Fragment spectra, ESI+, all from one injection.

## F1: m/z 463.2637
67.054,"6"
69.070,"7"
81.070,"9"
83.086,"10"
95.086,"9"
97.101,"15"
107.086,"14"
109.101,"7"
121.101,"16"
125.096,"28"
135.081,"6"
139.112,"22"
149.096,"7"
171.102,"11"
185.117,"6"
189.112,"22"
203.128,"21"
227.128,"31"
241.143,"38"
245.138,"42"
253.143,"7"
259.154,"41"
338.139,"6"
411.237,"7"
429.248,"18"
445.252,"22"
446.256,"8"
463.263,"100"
Small ions: 171.102 C9H15O3+, 149.096 C10H13O+, 139.112 C9H15O+, 135.081 C9H11O+, 125.096 C8H13O+, 121.101 C9H13+, 109.101 C8H13+, 107.086 C8H11+, 97.101 C7H13+, 95.086 C7H11+, 83.086 C6H11+, 81.070 C6H9+, 69.070 C5H9+, 67.054 C5H7+. Formula candidates: C21H39N2O9+ (score 0.25, explains 83%). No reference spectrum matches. RT = 4.2 min

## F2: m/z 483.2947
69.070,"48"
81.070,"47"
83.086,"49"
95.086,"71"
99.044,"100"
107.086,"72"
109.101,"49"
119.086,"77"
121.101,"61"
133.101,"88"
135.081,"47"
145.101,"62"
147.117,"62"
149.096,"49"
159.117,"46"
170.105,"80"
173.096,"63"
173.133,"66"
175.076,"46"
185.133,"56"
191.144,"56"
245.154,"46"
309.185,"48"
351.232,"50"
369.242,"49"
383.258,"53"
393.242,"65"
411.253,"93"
Tentative composition C26H43O8+. (p = 0.63). RT = 3.4 min.
Peak assignments: 69.070 C5H9+; 81.070 C6H9+; 83.086 C6H11+; 95.086 C7H11+; 99.044 C5H7O2+; 107.086 C8H11+; 109.101 C8H13+; 119.086 C9H11+; 121.101 C9H13+; 133.101 C10H13+; 135.081 C9H11O+; 145.101 C11H13+; 147.117 C11H15+; 149.096 C10H13O+; 159.117 C12H15+; 173.096 C12H13O+; 173.133 C13H17+; 175.076 C11H11O2+; 185.133 C14H17+; 191.144 C13H19O+; 245.154 C16H21O2+; 351.232 C24H31O2+ loss of C2H12O6; 369.242 C24H33O3+ loss of C2H10O5; 383.258 C25H35O3+ loss of CH8O5; 393.242 C26H33O3+ loss of H10O5; 411.253 C26H35O4+ loss of H8O4

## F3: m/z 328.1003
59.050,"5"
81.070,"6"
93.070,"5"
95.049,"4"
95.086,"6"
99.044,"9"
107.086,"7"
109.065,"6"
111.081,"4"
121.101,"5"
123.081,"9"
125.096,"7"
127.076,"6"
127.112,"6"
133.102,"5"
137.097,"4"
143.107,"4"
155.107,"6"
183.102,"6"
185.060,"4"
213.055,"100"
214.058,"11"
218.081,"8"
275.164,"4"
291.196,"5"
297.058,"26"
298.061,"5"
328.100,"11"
Mass differences fit CH5N to 297.058. Formula candidates: C18H18NO3S+ (score 0.76, explains 87%). Top candidate: [M+H]+ of C18H17NO3S. If C18H18NO3S+: peaks explained: 297.058 C17H13O3S+, 218.081 C12H12NO3+, 213.055 C13H9O3+, 185.060 C12H9O2+, 137.097 C9H13O+, 133.102 C10H13+, 127.076 C7H11O2+, 125.096 C8H13O+, 123.081 C8H11O+, 121.101 C9H13+, 111.081 C7H11O+, 109.065 C7H9O+, 107.086 C8H11+, 99.044 C5H7O2+, 95.086 C7H11+, 95.049 C6H7O+, 93.070 C7H9+, 81.070 C6H9+, 59.050 C3H7O+. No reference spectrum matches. RT = 3.3 min

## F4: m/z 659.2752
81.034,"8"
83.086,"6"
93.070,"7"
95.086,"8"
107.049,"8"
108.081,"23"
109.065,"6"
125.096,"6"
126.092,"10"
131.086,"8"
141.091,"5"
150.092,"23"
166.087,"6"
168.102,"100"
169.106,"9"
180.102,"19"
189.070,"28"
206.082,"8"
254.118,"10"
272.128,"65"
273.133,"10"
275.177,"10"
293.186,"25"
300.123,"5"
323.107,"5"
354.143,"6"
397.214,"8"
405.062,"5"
Small ions: 168.102 C9H14NO2+, 166.087 C9H12NO2+, 150.092 C9H12NO+, 131.086 C10H11+, 126.092 C7H12NO+, 125.096 C8H13O+, 109.065 C7H9O+, 108.081 C7H10N+, 107.049 C7H7O+, 95.086 C7H11+, 93.070 C7H9+, 83.086 C6H11+, 81.034 C5H5O+. Formula: undetermined. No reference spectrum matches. RT = 3.6 min

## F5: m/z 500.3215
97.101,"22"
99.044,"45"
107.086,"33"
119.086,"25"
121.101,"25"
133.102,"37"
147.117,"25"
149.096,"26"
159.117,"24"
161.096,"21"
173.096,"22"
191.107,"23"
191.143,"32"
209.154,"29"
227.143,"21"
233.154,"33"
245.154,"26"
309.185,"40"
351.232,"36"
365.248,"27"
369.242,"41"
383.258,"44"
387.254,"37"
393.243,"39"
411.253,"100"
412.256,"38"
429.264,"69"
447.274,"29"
C26H46NO8+; most likely C26H42O8 as [M+NH4]+. No structure assigned. (p = 0.80). RT = 3.4 min.
Peak assignments: 97.101 C7H13+; 99.044 C5H7O2+; 107.086 C8H11+; 119.086 C9H11+; 121.101 C9H13+; 133.102 C10H13+; 147.117 C11H15+; 149.096 C10H13O+; 159.117 C12H15+; 161.096 C11H13O+; 173.096 C12H13O+; 191.107 C12H15O2+; 191.143 C13H19O+; 209.154 C13H21O2+; 227.143 C16H19O+; 233.154 C15H21O2+; 245.154 C16H21O2+; 351.232 C24H31O2+ loss of C2H15NO6; 365.248 C25H33O2+ loss of CH13NO6; 369.242 C24H33O3+ loss of C2H13NO5; 383.258 C25H35O3+ loss of CH11NO5; 387.254 C24H35O4+ loss of C2H11NO4; 411.253 C26H35O4+ loss of H11NO4; 429.264 C26H37O5+ loss of H9NO3; 447.274 C26H39O6+ loss of 2 H2O + NH3

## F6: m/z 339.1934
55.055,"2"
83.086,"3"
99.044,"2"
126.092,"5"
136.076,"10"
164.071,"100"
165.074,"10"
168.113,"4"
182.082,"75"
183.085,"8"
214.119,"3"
Small ions: 136.076 C8H10NO+, 126.092 C7H12NO+. Formula: undetermined. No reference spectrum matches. RT = 3.1 min

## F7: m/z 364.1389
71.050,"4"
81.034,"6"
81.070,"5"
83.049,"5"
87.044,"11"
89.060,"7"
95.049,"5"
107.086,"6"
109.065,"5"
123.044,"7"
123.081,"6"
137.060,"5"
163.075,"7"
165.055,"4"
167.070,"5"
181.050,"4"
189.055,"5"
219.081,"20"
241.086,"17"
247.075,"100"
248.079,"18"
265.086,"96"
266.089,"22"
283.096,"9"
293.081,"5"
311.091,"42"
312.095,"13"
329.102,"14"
C18H22NO7+; most likely C18H18O7 as [M+NH4]+. No structure assigned. (p = 0.88). RT = 2.9 min.
Peak assignments: 81.034 C5H5O+; 81.070 C6H9+; 83.049 C5H7O+; 87.044 C4H7O2+; 89.060 C4H9O2+; 95.049 C6H7O+; 107.086 C8H11+; 109.065 C7H9O+; 123.044 C7H7O2+; 123.081 C8H11O+; 137.060 C8H9O2+; 163.075 C10H11O2+; 165.055 C9H9O3+ loss of C9H13NO4; 167.070 C9H11O3+ loss of C9H11NO4; 189.055 C11H9O3+ loss of C7H13NO4; 219.081 C16H11O+ loss of C2H11NO6; 241.086 C15H13O3+ loss of C3H9NO4; 247.075 C17H11O2+ loss of CH11NO5; 265.086 C17H13O3+ loss of CH9NO4; 283.096 C17H15O4+ loss of CH7NO3; 293.081 C18H13O4+ loss of H9NO3; 311.091 C18H15O5+ loss of 2 H2O + NH3; 329.102 C18H17O6+ loss of H2O + NH3

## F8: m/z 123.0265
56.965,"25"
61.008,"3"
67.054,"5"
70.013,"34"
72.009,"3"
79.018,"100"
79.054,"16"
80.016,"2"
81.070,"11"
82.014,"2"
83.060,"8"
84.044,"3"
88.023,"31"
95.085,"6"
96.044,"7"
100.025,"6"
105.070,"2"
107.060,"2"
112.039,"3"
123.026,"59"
Formula: undetermined. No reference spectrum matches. RT = 4.1 min

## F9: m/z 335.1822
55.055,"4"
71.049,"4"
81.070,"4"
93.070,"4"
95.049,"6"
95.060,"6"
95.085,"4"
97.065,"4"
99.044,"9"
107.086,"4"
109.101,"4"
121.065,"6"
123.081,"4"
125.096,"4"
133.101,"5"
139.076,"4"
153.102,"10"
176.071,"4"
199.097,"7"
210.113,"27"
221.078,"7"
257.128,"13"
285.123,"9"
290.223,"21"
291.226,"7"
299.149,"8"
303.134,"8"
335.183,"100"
Tentative composition C17H28NaO5+. This ion alone may not settle the call. RT = 3.2 min

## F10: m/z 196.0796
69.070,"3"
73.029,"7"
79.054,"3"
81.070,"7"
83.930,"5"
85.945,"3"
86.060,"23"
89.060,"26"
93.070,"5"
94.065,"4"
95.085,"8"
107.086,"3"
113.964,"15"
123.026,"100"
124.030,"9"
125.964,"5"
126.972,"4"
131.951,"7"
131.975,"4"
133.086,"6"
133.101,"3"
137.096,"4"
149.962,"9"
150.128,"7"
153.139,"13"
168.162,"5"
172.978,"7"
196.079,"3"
Small ions: 95.085 C7H11+, 89.060 C4H9O2+, 86.060 C4H8NO+, 81.070 C6H9+. Often a marker: 89.060 (polyethylene glycol unit); isomers are possible. Formula candidates: C10H14NOS+ (score 0.09, explains 38%). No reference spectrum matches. RT = 4.4 min

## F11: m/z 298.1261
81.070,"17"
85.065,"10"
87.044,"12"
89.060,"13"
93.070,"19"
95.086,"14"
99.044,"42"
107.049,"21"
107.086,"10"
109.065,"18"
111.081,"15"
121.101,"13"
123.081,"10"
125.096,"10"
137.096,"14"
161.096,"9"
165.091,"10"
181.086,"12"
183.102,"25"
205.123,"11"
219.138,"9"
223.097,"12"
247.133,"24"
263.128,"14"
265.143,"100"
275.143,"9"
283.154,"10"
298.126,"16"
Small ions: 137.096 C9H13O+, 125.096 C8H13O+, 123.081 C8H11O+, 121.101 C9H13+, 111.081 C7H11O+, 109.065 C7H9O+, 107.086 C8H11+, 107.049 C7H7O+, 99.044 C5H7O2+, 95.086 C7H11+, 93.070 C7H9+, 89.060 C4H9O2+, 87.044 C4H7O2+, 85.065 C5H9O+, 81.070 C6H9+. Formula: undetermined. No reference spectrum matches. RT = 3.4 min

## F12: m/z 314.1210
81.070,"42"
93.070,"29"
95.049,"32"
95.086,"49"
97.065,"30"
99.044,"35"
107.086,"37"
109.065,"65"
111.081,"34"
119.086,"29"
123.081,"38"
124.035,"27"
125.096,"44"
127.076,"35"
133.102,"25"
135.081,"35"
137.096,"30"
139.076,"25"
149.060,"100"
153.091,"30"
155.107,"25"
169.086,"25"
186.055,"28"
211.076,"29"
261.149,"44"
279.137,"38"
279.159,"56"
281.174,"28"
Small ions: 169.086 C9H13O3+, 155.107 C9H15O2+, 153.091 C9H13O2+, 139.076 C8H11O2+, 137.096 C9H13O+, 135.081 C9H11O+, 133.102 C10H13+, 127.076 C7H11O2+, 125.096 C8H13O+, 123.081 C8H11O+, 119.086 C9H11+, 111.081 C7H11O+, 109.065 C7H9O+, 107.086 C8H11+, 99.044 C5H7O2+, 97.065 C6H9O+, 95.086 C7H11+, 95.049 C6H7O+, 93.070 C7H9+, 81.070 C6H9+. Formula: undetermined. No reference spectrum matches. RT = 3.3 min

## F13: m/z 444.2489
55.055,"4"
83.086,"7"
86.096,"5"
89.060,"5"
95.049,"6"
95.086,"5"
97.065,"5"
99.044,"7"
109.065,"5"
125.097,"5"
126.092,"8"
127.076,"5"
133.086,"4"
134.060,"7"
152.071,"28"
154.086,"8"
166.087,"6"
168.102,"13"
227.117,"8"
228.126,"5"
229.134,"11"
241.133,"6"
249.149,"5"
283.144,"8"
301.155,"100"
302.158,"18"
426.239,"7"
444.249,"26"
C24H34N3O5+; most likely C24H33N3O5 as [M+H]+. No structure assigned. Class: Tetrapyrroles and derivatives. (p = 0.86). RT = 3.1 min.
Peak assignments: 55.055 C4H7+; 83.086 C6H11+; 86.096 C5H12N+; 95.049 C6H7O+; 95.086 C7H11+; 97.065 C6H9O+; 99.044 C5H7O2+; 109.065 C7H9O+; 125.097 C8H13O+; 126.092 C7H12NO+; 127.076 C7H11O2+; 134.060 C8H8NO+; 152.071 C8H10NO2+; 154.086 C8H12NO2+; 166.087 C9H12NO2+; 168.102 C9H14NO2+; 227.117 C14H15N2O+; 229.134 C14H17N2O+; 241.133 C15H17N2O+; 249.149 C15H21O3+ loss of C9H13N3O2; 283.144 C17H19N2O2+ loss of C7H15NO3; 301.155 C17H21N2O3+ loss of C7H13NO2; 426.239 C24H32N3O4+ loss of H2O; 444.249 C24H34N3O5+ (precursor)

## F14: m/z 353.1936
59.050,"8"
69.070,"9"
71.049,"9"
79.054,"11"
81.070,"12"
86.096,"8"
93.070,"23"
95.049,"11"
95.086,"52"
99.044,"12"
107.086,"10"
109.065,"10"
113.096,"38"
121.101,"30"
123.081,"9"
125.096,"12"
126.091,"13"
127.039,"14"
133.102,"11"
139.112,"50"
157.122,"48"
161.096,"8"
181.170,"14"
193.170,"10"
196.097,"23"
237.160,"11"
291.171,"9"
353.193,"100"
Small ions: 157.122 C9H17O2+, 139.112 C9H15O+, 133.102 C10H13+, 127.039 C6H7O3+, 126.091 C7H12NO+, 125.096 C8H13O+, 123.081 C8H11O+, 121.101 C9H13+, 113.096 C7H13O+, 109.065 C7H9O+, 107.086 C8H11+, 99.044 C5H7O2+, 95.086 C7H11+, 95.049 C6H7O+, 93.070 C7H9+, 86.096 C5H12N+, 81.070 C6H9+, 79.054 C6H7+, 71.049 C4H7O+, 69.070 C5H9+, 59.050 C3H7O+. Often a marker: 86.096 (leucine or isoleucine immonium); isomers are possible. Formula: undetermined. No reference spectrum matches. RT = 2.9 min

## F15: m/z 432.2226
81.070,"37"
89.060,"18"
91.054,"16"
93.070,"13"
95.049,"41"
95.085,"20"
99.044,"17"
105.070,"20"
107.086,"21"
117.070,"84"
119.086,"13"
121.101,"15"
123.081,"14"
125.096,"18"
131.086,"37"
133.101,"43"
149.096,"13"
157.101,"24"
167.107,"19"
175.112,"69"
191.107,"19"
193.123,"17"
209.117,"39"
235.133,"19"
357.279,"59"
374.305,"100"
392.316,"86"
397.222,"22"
C20H34NO9+; most likely C20H30O9 as [M+NH4]+. No structure assigned. A better scan would help confirm this. (p = 0.91). RT = 3.9 min.
Peak assignments: 81.070 C6H9+; 89.060 C4H9O2+; 91.054 C7H7+; 93.070 C7H9+; 95.049 C6H7O+; 95.085 C7H11+; 99.044 C5H7O2+; 105.070 C8H9+; 107.086 C8H11+; 117.070 C9H9+; 119.086 C9H11+; 121.101 C9H13+; 123.081 C8H11O+; 125.096 C8H13O+; 131.086 C10H11+; 133.101 C10H13+; 149.096 C10H13O+; 157.101 C12H13+; 167.107 C10H15O2+; 175.112 C12H15O+; 191.107 C12H15O2+; 193.123 C12H17O2+; 209.117 C12H17O3+; 235.133 C14H19O3+ loss of C6H15NO6

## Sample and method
Organism or sample type: Homo sapiens
Acquired on: Q Exactive
Study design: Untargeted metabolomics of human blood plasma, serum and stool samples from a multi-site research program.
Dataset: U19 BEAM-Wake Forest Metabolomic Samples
